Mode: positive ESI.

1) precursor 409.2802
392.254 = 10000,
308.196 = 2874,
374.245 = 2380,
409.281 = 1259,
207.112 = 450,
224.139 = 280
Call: Precursor loses NH3 to 392.254. Ion formula probably C21H37N4O4+. tR 49 s.
Chance of each structure for C21H33N3O4 [M+NH4]+: CC(C)(C)C(=O)Nc1cc(NC(=O)C(C)(C)C)c(O)c(NC(=O)C(C)(C)C)c1 (in silico) (0.17); not listed (0.83)

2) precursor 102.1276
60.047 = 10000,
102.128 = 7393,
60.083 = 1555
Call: Ion formula probably C6H16N+. tR 50 s.

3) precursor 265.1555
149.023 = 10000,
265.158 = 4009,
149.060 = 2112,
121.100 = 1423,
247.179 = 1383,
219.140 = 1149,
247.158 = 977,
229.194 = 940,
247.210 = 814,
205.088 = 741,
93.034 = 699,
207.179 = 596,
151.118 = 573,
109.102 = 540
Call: Ion formula probably C14H21N2O3+. tR 51 s.

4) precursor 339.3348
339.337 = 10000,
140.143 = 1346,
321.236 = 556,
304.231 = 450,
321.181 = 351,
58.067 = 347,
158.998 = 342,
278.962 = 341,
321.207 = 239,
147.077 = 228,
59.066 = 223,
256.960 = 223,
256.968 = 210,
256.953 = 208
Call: Small ions: 140.143 C9H18N+. No formula scored well. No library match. tR 52 s.

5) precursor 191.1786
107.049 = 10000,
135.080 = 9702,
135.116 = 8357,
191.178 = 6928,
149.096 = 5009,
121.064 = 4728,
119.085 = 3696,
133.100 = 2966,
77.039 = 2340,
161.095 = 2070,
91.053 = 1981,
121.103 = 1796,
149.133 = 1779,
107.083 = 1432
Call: Precursor loses C4H8 to 135.116. Ion formula probably C14H23+. A better scan would help confirm this. tR 53 s.

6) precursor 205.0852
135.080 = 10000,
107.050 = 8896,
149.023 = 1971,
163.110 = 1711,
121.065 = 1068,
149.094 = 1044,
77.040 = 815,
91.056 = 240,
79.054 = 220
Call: Tentatively Monobutyl phthalate, CCCCOC(=O)c1ccccc1C(=O)O (C12H14O4, [M+H-H2O]+). Class: Benzene and substituted derivatives. A better scan would help confirm this. tR 53 s.
Chance of each structure for C12H14O4 [M+H-H2O]+: Monobutyl phthalate, CCCCOC(=O)c1ccccc1C(=O)O (0.51); not listed (0.49)

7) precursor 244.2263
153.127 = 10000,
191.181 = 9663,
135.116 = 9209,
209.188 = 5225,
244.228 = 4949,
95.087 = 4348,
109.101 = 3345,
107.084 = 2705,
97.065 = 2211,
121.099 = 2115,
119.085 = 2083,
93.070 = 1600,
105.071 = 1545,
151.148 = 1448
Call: Precursor loses H2O + NH3 to 209.188. No formula scored well. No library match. tR 53 s.

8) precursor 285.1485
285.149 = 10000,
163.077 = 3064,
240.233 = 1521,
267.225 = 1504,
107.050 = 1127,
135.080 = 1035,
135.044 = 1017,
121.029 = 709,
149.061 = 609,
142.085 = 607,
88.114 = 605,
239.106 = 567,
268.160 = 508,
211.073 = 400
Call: Precursor loses C2H6O to 239.106. Small ions: 107.050 C7H7O+. No formula scored well. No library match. tR 54 s.

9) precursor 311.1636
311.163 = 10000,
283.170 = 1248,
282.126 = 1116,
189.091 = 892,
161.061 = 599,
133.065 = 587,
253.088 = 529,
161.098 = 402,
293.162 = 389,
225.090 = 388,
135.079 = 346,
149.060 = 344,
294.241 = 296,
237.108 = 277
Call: Ion formula probably C20H23O3+. A better scan would help confirm this. tR 54 s.

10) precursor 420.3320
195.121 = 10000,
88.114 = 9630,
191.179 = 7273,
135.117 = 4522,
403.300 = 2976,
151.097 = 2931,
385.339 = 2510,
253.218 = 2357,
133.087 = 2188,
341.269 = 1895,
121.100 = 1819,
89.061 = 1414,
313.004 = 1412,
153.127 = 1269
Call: Ion C22H46NO6+, likely [M+NH4]+ of C22H42O6; structure open. tR 54 s.

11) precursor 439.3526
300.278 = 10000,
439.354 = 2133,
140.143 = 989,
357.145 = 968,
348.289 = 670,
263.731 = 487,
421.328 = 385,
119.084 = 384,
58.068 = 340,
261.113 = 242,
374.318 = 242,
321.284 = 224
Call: Small ions: 140.143 C9H18N+. Ranked ion formulas (unconfirmed): C25H47N2O4+, score 0.19. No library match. tR 55 s.

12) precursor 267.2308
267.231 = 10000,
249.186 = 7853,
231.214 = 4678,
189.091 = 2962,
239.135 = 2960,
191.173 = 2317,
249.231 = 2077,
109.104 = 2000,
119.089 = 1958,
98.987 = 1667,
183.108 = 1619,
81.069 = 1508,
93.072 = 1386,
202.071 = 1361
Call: No formula scored well. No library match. tR 56 s.

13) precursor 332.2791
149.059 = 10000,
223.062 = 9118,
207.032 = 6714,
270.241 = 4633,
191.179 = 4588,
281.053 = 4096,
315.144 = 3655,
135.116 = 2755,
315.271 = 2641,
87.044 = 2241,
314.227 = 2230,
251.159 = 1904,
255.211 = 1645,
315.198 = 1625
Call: Small ions: 87.044 C4H7O2+. No formula scored well. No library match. tR 56 s.

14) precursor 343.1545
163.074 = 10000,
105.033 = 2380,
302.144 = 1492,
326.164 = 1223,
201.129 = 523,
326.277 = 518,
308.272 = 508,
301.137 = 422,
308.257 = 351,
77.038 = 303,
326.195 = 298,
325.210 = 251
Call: Ranked ion formulas (unconfirmed): C20H23O5+, score 0.71. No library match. tR 56 s.

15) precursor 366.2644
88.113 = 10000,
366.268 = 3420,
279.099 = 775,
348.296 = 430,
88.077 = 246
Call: Ion formula probably C21H36NO4+. tR 57 s.

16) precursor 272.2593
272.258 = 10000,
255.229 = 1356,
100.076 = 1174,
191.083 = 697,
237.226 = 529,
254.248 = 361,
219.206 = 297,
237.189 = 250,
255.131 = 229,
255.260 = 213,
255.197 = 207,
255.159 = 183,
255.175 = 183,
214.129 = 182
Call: Precursor loses H2O to 254.248. Composition C16H34NO2+; not identified further. tR 58 s.

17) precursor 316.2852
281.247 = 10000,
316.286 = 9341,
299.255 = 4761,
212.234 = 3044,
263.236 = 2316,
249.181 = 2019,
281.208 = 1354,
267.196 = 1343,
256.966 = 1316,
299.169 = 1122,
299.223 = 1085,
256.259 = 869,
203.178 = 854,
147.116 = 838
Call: Precursor loses H2O + NH3 to 281.247. Ion C18H38NO3+, likely [M+NH4]+ of C18H34O3; structure open. tR 59 s.

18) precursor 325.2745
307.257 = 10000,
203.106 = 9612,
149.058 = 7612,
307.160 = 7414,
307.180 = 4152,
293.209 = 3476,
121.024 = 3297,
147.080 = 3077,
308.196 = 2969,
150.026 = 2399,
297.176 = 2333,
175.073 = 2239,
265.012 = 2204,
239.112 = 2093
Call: Ion formula probably C20H37O3+. The call may need more than this one scan. tR 59 s.

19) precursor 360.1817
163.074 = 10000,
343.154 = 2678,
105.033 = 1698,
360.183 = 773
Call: Precursor loses NH3 to 343.154. Tentatively Di(propylene glycol) dibenzoate, CC(COCC(C)OC(=O)c1ccccc1)OC(=O)c1ccccc1 or a related isomer (C20H22O5, [M+NH4]+). tR 59 s.
Chance of each structure for C20H22O5 [M+NH4]+: Di(propylene glycol) dibenzoate, CC(COCC(C)OC(=O)c1ccccc1)OC(=O)c1ccccc1 (0.40); 3-(3-benzoyloxypropoxy)propyl benzoate, O=C(OCCCOCCCOC(=O)c1ccccc1)c1ccccc1 (0.08); 2-(2-benzoyloxypropoxy)propyl benzoate, CC(COC(=O)c1ccccc1)OCC(C)OC(=O)c1ccccc1 (0.04); 2-(1-benzoyloxypropan-2-yloxy)propyl benzoate, CC(COC(=O)c1ccccc1)OC(C)COC(=O)c1ccccc1 (0.03); not listed (0.45)

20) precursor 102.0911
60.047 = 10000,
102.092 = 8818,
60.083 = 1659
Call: Ion formula probably C5H12NO+. tR 61 s.

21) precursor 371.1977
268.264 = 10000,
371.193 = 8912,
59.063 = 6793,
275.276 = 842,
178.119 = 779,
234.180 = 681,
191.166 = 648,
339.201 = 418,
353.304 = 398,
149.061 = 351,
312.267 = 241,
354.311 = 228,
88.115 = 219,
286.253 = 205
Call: Composition C21H27N2O4+; not identified further. This ion alone may not settle the call. tR 63 s.

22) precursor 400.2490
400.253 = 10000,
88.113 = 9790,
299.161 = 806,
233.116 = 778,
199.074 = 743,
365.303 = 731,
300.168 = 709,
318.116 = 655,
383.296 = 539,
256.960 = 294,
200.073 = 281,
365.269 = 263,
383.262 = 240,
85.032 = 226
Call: Small ions: 88.113 C5H14N+. Ranked ion formulas (unconfirmed): C24H34NO4+, score 0.36. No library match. tR 63 s.

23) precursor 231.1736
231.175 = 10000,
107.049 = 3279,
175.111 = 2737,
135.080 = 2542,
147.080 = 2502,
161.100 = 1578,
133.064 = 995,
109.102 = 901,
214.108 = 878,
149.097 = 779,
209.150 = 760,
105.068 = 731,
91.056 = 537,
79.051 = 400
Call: Precursor loses C4H8 to 175.111. Ion formula probably C16H23O+. The call may need more than this one scan. tR 64 s.

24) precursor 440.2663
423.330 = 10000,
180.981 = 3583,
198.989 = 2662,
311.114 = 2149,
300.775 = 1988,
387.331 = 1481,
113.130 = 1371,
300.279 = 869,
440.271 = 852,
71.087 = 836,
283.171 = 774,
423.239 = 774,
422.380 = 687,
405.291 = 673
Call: Ion formula probably C20H42NO7S+. A better scan would help confirm this. tR 65 s.

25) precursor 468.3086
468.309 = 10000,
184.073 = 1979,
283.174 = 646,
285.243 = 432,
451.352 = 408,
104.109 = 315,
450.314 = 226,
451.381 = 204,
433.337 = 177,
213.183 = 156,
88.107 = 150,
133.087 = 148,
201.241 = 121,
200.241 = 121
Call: Composition C22H47NO7P+; not identified further. Class: Glycerophospholipids. A better scan would help confirm this. tR 65 s.

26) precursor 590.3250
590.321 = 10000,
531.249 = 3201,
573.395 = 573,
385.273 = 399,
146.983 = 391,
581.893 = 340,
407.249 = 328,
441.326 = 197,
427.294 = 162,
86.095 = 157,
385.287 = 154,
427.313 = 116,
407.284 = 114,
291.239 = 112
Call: Precursor loses C3H9N to 531.249. Tentatively the lipid LPC 22:6 (C30H50NO7P, [M+Na]+). tR 70 s.

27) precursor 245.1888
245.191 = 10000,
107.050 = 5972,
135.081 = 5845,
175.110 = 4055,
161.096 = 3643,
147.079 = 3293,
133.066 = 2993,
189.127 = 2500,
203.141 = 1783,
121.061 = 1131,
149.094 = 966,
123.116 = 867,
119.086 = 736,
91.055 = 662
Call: Precursor loses C3H6 to 203.141. Small ions: 135.081 C9H11O+, 119.086 C9H11+, 91.055 C7H7+. No formula scored well. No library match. tR 76 s.

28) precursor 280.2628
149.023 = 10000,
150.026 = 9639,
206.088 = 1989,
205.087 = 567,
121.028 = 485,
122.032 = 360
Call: Ion formula probably C18H34NO+. This ion alone may not settle the call. Much of the strong signal is not assigned to this ion. tR 76 s.

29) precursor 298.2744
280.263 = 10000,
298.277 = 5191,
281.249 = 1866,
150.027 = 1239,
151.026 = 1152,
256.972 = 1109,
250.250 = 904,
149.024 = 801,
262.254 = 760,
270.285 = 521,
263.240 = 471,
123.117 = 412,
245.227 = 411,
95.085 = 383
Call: Precursor loses H2O to 280.263. Ion C18H36NO2+, likely [M+H]+ of C18H35NO2; structure open. tR 77 s.

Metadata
Sample origin: Mus musculus
Sample metadata: time: 24 weeks of age; material: sciatic nerve; treatment: high-fat diet, diet reversed to control; strain: C57BL/6
Project: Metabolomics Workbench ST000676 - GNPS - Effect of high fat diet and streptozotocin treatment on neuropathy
